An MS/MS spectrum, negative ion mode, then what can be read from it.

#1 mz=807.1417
94.914  5;
125.023  76;
133.028  7;
135.044  34 = C8H7O2-;
161.024  44 = C9H5O3-;
169.013  100 = C7H5O5-;
179.034  48;
220.781  9;
225.174  5
What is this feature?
[M-H]- of C38H32O20; a weak lead is O=C(C=Cc1ccc(O)c(O)c1)OCC1OC(OC(=O)C=Cc2ccc(O)c(O)c2)C(O)C(OC(=O)c2cc(O)c(O)c(O)c2)C1OC(=O)c1cc(O)c(O)c(O)c1 or something close to it. (p = 0.51).
Ranked candidates for C38H32O20 [M-H]-: O=C(C=Cc1ccc(O)c(O)c1)OCC1OC(OC(=O)C=Cc2ccc(O)c(O)c2)C(O)C(OC(=O)c2cc(O)c(O)c(O)c2)C1OC(=O)c1cc(O)c(O)c(O)c1 (28%); O=C(C=Cc1ccc(O)c(O)c1)OCC1OC(OC(=O)c2cc(O)c(O)c(O)c2)C(O)C(OC(=O)C=Cc2ccc(O)c(O)c2)C1OC(=O)c1cc(O)c(O)c(O)c1 (in silico) (3%); none of these (69%)
